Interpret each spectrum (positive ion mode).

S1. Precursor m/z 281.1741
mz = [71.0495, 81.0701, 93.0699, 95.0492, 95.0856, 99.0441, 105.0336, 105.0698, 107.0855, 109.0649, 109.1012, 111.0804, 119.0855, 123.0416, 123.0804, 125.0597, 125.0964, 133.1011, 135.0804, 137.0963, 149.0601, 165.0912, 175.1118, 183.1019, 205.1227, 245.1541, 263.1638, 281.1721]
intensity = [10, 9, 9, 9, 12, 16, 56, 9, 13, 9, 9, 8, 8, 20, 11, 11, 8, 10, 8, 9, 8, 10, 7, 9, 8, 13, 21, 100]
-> Precursor loses H2O to 263.1638, 2 H2O to 245.1541. Small ions: 133.1011 C10H13+, 119.0855 C9H11+, 109.1012 C8H13+, 107.0855 C8H11+, 105.0698 C8H9+, 95.0856 C7H11+, 93.0699 C7H9+, 81.0701 C6H9+, 71.0495 C4H7O+. Observed at 2.4 min.

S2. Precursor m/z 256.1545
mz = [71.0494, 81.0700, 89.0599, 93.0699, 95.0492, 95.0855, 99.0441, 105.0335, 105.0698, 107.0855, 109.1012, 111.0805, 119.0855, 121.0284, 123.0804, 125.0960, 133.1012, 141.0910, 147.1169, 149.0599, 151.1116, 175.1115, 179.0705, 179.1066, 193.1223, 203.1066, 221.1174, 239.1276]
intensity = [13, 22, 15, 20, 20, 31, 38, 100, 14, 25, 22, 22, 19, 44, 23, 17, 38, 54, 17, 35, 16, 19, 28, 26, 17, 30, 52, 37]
annotation = ["C4H7O+ loss of C9H15NO3", "C6H9+ loss of C7H13NO4", "C4H9O2+ loss of C9H13NO2", "C7H9+ loss of C6H13NO4", "C6H7O+ loss of C7H15NO3", "C7H11+ loss of C6H11NO4", "C5H7O2+ loss of C8H15NO2", "C7H5O+ loss of C6H17NO3", "C8H9+ loss of C5H13NO4", "C8H11+ loss of C5H11NO4", "C8H13+ loss of C5H9NO4", "C7H11O+ loss of C6H11NO3", "C9H11+ loss of C4H11NO4", "C7H5O2+ loss of C6H17NO2", "C8H11O+ loss of C5H11NO3", "C8H13O+ loss of C5H9NO3", "C10H13+ loss of C3H9NO4", "C8H13O2+ loss of C5H9NO2", "C11H15+ loss of C2H7NO4", "", "C10H15O+ loss of C3H7NO3", "C12H15O+ loss of CH7NO3", "C10H11O3+ loss of C3H11NO", "C11H15O2+ loss of C2H7NO2", "C12H17O2+ loss of CH5NO2", "C13H15O2+ loss of 2 H2O + NH3", "C13H17O3+ loss of H2O + NH3", "C13H19O4+ loss of NH3"]
-> Likely formula C13H18O4 ([M+NH4]+, ion C13H22NO4+). Confidence 0.88. Observed at 2.4 min.

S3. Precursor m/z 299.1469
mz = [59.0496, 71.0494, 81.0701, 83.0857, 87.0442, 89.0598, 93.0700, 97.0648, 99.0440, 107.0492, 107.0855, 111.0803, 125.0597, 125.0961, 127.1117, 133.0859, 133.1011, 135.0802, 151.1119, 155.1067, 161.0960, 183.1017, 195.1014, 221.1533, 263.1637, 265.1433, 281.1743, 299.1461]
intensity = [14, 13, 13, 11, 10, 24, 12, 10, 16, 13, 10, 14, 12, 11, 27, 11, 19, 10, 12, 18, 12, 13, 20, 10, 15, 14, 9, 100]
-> Small ions: 133.1011 C10H13+, 107.0855 C8H11+, 93.0700 C7H9+, 89.0598 C4H9O2+, 87.0442 C4H7O2+, 83.0857 C6H11+, 81.0701 C6H9+, 59.0496 C3H7O+. Candidate ion formulas, none certain: C15H23O6+ (score 0.25, explains 95%). Observed at 2.4 min.

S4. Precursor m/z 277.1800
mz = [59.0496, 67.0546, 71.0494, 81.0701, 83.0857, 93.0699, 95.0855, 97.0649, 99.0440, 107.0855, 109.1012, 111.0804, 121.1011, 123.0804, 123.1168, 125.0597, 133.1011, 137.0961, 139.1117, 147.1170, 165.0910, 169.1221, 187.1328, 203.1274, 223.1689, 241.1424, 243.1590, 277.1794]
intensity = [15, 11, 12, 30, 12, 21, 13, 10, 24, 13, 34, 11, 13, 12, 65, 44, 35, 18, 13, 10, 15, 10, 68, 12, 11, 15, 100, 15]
annotation = ["C3H7O+", "C5H7+", "C4H7O+", "C6H9+ loss of C11H16O3", "C6H11+ loss of C11H14O3", "C7H9+ loss of C10H16O3", "C7H11+ loss of C10H14O3", "C6H9O+ loss of C11H16O2", "C5H7O2+ loss of C12H18O", "C8H11+ loss of C9H14O3", "C8H13+ loss of C9H12O3", "C7H11O+ loss of C10H14O2", "C9H13+ loss of C8H12O3", "C8H11O+ loss of C9H14O2", "C9H15+ loss of C8H10O3", "C7H9O2+ loss of C10H16O", "C10H13+ loss of C7H12O3", "C9H13O+ loss of C8H12O2", "C9H15O+ loss of C8H10O2", "C11H15+ loss of C6H10O3", "C10H13O2+ loss of C7H12O", "C10H17O2+ loss of C7H8O", "C10H19O3+ loss of C7H6", "", "C14H23O2+ loss of C3H2O", "", "", "C17H25O3+ (precursor)"]
-> Ion formula C17H25O3+; adduct and structure open. Confidence 1.00. Observed at 2.5 min.

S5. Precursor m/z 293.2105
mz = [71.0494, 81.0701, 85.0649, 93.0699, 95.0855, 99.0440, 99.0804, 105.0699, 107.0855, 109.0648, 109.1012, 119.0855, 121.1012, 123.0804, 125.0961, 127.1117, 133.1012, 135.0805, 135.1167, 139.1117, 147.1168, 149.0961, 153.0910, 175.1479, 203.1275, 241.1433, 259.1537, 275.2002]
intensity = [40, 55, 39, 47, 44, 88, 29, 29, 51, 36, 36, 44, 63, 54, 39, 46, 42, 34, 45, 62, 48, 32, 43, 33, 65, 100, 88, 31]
annotation = ["C4H7O+", "C6H9+", "C5H9O+", "C7H9+", "C7H11+ loss of C11H18O3", "C5H7O2+ loss of C13H22O", "C6H11O+ loss of C12H18O2", "C8H9+ loss of C10H20O3", "C8H11+ loss of C10H18O3", "C7H9O+ loss of C11H20O2", "C8H13+ loss of C10H16O3", "C9H11+ loss of C9H18O3", "C9H13+ loss of C9H16O3", "C8H11O+ loss of C10H18O2", "C8H13O+ loss of C10H16O2", "C8H15O+ loss of C10H14O2", "C10H13+ loss of C8H16O3", "C9H11O+ loss of C9H18O2", "C10H15+ loss of C8H14O3", "C9H15O+ loss of C9H14O2", "C11H15+ loss of C7H14O3", "C10H13O+ loss of C8H16O2", "C9H13O2+ loss of C9H16O", "C13H19+ loss of C5H10O3", "", "", "", "C18H27O2+ loss of H2O"]
-> Ion formula C18H29O3+; adduct and structure open. Confidence 1.00. Observed at 2.4 min.

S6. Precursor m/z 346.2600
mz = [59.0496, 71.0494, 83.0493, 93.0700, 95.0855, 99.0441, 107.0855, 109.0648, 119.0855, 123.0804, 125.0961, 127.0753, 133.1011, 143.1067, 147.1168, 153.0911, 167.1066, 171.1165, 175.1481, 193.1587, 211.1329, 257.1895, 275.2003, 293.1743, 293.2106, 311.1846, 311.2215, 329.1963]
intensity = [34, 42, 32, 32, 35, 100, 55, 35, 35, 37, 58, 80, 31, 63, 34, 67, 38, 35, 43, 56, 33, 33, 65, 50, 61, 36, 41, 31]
annotation = ["C3H7O+", "C4H7O+", "C5H7O+", "C7H9+", "C7H11+", "C5H7O2+", "C8H11+", "C7H9O+", "C9H11+", "C8H11O+", "C8H13O+", "C7H11O2+", "C10H13+", "C8H15O2+", "C11H15+ loss of C7H21NO5", "C9H13O2+ loss of C9H23NO3", "C10H15O2+ loss of C8H21NO3", "C13H15+ loss of C5H21NO5", "C13H19+ loss of C5H17NO5", "", "", "C18H25O+ loss of H11NO4", "C18H27O2+ loss of H9NO3", "", "C18H29O3+ loss of 2 H2O + NH3", "", "C18H31O4+ loss of H2O + NH3", ""]
-> Likely formula C18H32O5 ([M+NH4]+, ion C18H36NO5+). Confidence 0.87. Observed at 2.4 min.

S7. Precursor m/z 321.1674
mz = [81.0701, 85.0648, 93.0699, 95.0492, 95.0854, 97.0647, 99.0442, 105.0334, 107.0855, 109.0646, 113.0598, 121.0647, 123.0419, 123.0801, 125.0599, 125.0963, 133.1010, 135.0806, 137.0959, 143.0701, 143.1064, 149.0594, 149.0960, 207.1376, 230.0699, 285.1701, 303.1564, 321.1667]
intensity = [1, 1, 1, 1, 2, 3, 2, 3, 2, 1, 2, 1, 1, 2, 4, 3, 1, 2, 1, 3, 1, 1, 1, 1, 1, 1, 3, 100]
annotation = ["C6H9+", "C5H9O+", "C7H9+", "C6H7O+", "C7H11+", "C6H9O+", "C5H7O2+", "C7H5O+", "C8H11+", "C7H9O+", "C6H9O2+", "C8H9O+", "", "C8H11O+ loss of C5H14N2O6", "C7H9O2+ loss of C6H16N2O5", "C8H13O+ loss of C5H12N2O6", "C10H13+ loss of C3H12N2O7", "C9H11O+ loss of C4H14N2O6", "C9H13O+ loss of C4H12N2O6", "C7H11O3+ loss of C6H14N2O4", "C8H15O2+ loss of C5H10N2O5", "C9H9O2+ loss of C4H16N2O5", "C10H13O+ loss of C3H12N2O6", "", "", "", "C13H23N2O6+ loss of H2O", "C13H25N2O7+ (precursor)"]
-> Tentative composition C13H25N2O7+. The call may need more than this one scan. Confidence 0.65. Observed at 2.4 min.

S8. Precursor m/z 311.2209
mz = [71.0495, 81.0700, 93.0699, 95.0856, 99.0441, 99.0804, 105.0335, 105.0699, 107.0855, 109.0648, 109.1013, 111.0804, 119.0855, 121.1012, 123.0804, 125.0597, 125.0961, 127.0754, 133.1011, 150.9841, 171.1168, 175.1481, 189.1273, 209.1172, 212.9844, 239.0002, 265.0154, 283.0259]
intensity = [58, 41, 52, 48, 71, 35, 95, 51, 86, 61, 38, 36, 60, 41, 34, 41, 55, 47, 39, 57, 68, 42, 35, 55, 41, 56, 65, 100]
annotation = ["C4H7O+", "C6H9+", "C7H9+", "C7H11+", "C5H7O2+", "C6H11O+", "C7H5O+", "C8H9+", "C8H11+", "C7H9O+", "C8H13+", "C7H11O+", "C9H11+ loss of C9H20O4", "C9H13+ loss of C9H18O4", "C8H11O+ loss of C10H20O3", "C7H9O2+ loss of C11H22O2", "C8H13O+ loss of C10H18O3", "C7H11O2+ loss of C11H20O2", "C10H13+ loss of C8H18O4", "", "C13H15+ loss of C5H16O4", "C13H19+ loss of C5H12O4", "", "C12H17O3+ loss of C6H14O", "", "", "", ""]
-> Likely formula C18H30O4 ([M+H]+, ion C18H31O4+). This scan alone may not settle the call. Confidence 0.72. Observed at 2.4 min.

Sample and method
Species: Homo sapiens
MS platform: Q Exactive
Extract: ethanol-water (9:1)
Material: feces
Time: day 8
Method: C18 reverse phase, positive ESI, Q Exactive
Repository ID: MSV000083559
